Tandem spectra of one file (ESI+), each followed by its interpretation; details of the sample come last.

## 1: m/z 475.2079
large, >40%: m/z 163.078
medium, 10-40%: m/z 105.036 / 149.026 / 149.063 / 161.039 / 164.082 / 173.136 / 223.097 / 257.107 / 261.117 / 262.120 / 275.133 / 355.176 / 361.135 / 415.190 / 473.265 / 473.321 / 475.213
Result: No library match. Formula: undetermined. Mass differences fit C2H4O2 to 415.190. Observed at 5.7 min.

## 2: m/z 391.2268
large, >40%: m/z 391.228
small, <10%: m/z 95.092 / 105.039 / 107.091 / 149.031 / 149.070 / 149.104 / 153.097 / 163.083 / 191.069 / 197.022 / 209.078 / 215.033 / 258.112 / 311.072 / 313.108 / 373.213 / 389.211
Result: Ion formula probably C20H33F2O5+. A better scan would help confirm this. Observed at 4.5 min.

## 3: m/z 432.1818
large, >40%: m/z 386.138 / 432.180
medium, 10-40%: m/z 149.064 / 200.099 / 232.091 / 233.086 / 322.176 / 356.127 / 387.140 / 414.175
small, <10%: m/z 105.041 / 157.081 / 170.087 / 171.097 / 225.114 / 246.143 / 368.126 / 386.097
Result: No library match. Ranked ion formulas (unconfirmed): C18H30N3O7S+ (score 0.14, explains 86%). Mass differences fit H2O to 414.175, C2H6O to 386.138. Observed at 2.4 min.

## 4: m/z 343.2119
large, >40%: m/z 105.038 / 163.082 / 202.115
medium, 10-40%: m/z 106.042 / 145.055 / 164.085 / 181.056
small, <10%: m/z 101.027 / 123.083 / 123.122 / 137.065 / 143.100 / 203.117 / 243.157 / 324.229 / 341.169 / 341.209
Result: Ion formula probably C16H32NaO6+. This spectrum alone may not be enough to confirm it. Some main peaks are unassigned, so the spectrum may be mixed. Observed at 2.9 min.

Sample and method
Species: Homo sapiens
Mass spectrometer: maXis
Preparation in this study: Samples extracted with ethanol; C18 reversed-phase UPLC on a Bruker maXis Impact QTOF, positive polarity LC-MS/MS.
Run details: clinical group: healthy late preterm infant; material: oral cavity swab; method: C18 RP-UPLC maXis Impact positive mode
